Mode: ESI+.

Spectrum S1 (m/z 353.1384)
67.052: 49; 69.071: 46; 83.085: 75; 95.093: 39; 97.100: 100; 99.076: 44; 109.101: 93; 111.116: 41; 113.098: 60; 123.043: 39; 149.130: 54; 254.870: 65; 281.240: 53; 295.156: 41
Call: Low-mass fragments fit 111.116 C8H15+, 109.101 C8H13+, 97.100 C7H13+, 83.085 C6H11+. Retention 1227 s.

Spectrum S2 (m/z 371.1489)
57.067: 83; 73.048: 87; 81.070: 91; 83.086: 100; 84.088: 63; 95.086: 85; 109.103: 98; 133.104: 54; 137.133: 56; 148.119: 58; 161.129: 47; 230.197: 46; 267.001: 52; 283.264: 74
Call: Ion formula probably C21H23O6+. Some main peaks are unassigned, so the spectrum may be mixed. Retention 1228 s.

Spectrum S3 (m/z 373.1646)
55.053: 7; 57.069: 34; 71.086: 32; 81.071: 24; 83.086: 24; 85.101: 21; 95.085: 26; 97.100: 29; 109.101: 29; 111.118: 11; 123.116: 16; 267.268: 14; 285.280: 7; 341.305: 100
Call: Low-mass fragments fit 123.116 C9H15+, 109.101 C8H13+, 95.085 C7H11+, 85.101 C6H13+, 83.086 C6H11+, 71.086 C5H11+, 57.069 C4H9+. Retention 1229 s.

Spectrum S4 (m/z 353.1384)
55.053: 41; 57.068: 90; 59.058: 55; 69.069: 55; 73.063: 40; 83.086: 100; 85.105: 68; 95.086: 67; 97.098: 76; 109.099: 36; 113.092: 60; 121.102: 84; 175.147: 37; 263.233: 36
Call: Low-mass fragments fit 95.086 C7H11+, 69.069 C5H9+, 55.053 C4H7+. Retention 1230 s.

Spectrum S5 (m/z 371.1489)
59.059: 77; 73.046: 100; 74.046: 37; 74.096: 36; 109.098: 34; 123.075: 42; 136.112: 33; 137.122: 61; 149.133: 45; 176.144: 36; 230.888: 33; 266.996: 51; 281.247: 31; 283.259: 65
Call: Low-mass fragments fit 136.112 C9H14N+, 74.096 C4H12N+. Retention 1232 s.

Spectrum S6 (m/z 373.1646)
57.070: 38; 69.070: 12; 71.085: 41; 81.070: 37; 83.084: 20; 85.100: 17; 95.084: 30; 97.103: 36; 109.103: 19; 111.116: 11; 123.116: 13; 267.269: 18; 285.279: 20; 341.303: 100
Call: Low-mass fragments fit 123.116 C9H15+, 111.116 C8H15+, 85.100 C6H13+, 81.070 C6H9+, 71.085 C5H11+, 69.070 C5H9+, 57.070 C4H9+. Retention 1233 s.

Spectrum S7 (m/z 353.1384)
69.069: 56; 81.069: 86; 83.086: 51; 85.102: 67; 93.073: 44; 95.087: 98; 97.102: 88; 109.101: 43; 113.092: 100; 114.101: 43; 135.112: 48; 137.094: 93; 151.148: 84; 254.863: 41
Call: Low-mass fragments fit 151.148 C11H19+, 135.112 C5H15N2O2+, 109.101 C8H13+, 97.102 C7H13+, 85.102 C6H13+, 83.086 C6H11+, 81.069 C6H9+. Retention 1234 s.

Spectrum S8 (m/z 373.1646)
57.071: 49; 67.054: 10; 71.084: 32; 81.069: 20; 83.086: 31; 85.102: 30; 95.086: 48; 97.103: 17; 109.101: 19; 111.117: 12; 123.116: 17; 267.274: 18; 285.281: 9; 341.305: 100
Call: Low-mass fragments fit 123.116 C9H15+, 111.117 C8H15+, 109.101 C8H13+, 83.086 C6H11+, 81.069 C6H9+, 71.084 C5H11+, 67.054 C5H7+, 57.071 C4H9+. Retention 1236 s.

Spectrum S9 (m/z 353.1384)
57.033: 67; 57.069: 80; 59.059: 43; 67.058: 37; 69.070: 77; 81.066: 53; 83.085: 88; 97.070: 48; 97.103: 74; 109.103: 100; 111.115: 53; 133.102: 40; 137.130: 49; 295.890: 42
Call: Low-mass fragments fit 83.085 C6H11+, 69.070 C5H9+, 57.069 C4H9+, 57.033 C3H5O+. Retention 1237 s.

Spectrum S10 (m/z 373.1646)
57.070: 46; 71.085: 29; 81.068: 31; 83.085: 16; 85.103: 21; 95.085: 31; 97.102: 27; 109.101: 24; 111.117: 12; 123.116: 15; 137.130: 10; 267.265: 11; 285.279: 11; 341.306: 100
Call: Low-mass fragments fit 123.116 C9H15+, 111.117 C8H15+, 109.101 C8H13+, 95.085 C7H11+, 83.085 C6H11+, 71.085 C5H11+, 57.070 C4H9+. Retention 1240 s.

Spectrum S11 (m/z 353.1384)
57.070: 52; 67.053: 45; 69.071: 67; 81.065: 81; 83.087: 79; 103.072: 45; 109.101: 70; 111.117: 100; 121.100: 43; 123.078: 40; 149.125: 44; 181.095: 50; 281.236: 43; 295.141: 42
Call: Low-mass fragments fit 111.117 C8H15+, 109.101 C8H13+, 69.071 C5H9+, 67.053 C5H7+, 57.070 C4H9+. Retention 1241 s.

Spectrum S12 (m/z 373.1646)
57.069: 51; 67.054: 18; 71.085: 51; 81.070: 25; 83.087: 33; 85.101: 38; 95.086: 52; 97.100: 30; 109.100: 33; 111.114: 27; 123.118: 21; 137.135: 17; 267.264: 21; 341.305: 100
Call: Low-mass fragments fit 97.100 C7H13+, 95.086 C7H11+, 85.101 C6H13+, 81.070 C6H9+, 71.085 C5H11+, 67.054 C5H7+, 57.069 C4H9+. Retention 1243 s.

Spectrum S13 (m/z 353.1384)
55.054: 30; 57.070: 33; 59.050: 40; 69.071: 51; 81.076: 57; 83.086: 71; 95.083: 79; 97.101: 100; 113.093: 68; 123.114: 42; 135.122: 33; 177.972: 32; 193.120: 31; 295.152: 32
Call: Low-mass fragments fit 97.101 C7H13+, 57.070 C4H9+, 55.054 C4H7+. Retention 1244 s.

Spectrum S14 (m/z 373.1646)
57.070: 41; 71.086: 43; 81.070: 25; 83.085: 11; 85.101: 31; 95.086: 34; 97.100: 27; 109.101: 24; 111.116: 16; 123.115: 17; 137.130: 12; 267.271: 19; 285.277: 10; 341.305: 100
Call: Low-mass fragments fit 111.116 C8H15+, 109.101 C8H13+, 97.100 C7H13+, 95.086 C7H11+, 85.101 C6H13+, 83.085 C6H11+, 81.070 C6H9+, 71.086 C5H11+, 57.070 C4H9+. Retention 1247 s.

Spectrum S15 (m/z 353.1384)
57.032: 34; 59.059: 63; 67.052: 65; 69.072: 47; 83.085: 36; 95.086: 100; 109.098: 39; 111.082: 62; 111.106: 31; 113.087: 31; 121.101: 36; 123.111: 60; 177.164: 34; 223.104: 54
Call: Low-mass fragments fit 121.101 C9H13+, 83.085 C6H11+. Retention 1248 s.

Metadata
Species: Homo sapiens
MS platform: 6520 Quadrupole Time-of-Flight LC/MS
Preparation in this study: Curcumin incubated with human liver microsomes in vitro; analysed by LC-QTOF MS on an Agilent 6520.
Study design: In vitro metabolism of curcumin by human liver microsomes, analysed by LC-MS to detect curcumin metabolites.
Run details: material: human liver microsomes; setting: in vitro incubation; treatment: curcumin
Study: curcumin metabolite by human liver microsomes in vitro
Tags: curcumin, metabolite
